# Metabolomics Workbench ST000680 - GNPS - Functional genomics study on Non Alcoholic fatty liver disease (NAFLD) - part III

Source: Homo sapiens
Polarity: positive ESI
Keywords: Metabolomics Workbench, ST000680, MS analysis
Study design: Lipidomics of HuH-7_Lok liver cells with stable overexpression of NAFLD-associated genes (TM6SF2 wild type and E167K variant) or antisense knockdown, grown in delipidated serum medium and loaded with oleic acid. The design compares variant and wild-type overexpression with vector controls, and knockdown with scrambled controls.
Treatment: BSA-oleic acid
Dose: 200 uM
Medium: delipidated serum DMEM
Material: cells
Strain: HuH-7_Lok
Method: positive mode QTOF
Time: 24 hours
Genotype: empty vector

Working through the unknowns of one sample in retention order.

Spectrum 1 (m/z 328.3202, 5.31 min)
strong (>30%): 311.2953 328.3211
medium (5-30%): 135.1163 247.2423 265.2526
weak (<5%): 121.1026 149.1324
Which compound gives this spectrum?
Assigned ions: 311.2953 C20H39O2+, 265.2526 C18H33O+, 247.2423 C18H31+, 149.1324 C11H17+, 135.1163 C10H15+. Probably FA 18:1 ethyl ester, C20H38O2, as [M+NH4]+. Confidence 0.72.

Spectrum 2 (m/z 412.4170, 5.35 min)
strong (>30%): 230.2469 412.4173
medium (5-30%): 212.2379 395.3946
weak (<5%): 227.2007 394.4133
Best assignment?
Tentative formulas, best first: C26H54NO2+ (score 0.45, explains 69%). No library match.

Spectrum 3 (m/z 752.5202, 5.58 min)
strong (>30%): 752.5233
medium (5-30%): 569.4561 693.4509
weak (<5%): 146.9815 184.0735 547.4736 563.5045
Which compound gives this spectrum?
The ion is C40H76NNaO8P+. Class: Glycerophospholipids. Confidence 0.98.

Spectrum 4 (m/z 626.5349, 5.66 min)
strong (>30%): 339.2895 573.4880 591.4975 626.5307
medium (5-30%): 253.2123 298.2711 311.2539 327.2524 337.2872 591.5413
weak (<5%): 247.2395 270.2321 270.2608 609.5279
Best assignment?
Losses from the precursor: H2O + NH3 to 591.4975. Main product ions: 591.4975 C37H67O5+, 573.4880 C37H65O4+, 339.2895 C21H39O3+. Likely formula C37H68O6 ([M+NH4]+, ion C37H72NO6+). Class: Glycerolipids. Confidence 0.91.

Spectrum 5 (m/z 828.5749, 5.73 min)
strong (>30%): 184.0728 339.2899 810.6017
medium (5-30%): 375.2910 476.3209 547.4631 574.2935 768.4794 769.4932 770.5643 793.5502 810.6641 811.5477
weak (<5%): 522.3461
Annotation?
Losses from the precursor: NH3 to 811.5477. Assigned ions: 811.5477 C45H80O10P+, 770.5643 C43H81NO8P+, 375.2910 C24H39O3+, 339.2899 C21H39O3+, 184.0728 C5H15NO4P+. Ion formula probably C45H83NO10P+. Confidence 0.61.

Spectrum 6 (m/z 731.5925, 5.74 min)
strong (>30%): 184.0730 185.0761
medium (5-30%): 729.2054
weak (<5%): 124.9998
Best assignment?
A weak lead: SM 36:2;O2, C41H81N2O6P, [M+H]+. The selected precursor is its M+2 isotope peak. Confidence 0.52.

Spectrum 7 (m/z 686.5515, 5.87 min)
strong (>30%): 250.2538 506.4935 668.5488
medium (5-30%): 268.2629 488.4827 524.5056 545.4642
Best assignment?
A weak lead: HexCer 33:1;O2, C39H75NO8, [M+H]+. Confidence 0.57.

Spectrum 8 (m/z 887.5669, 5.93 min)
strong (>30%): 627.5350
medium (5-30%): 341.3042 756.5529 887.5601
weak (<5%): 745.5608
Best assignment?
Fragments: 627.5350 C41H71O4+, 341.3042 C21H41O3+. A weak lead: PI 38:4, C47H83O13P, [M+H]+. Confidence 0.58.
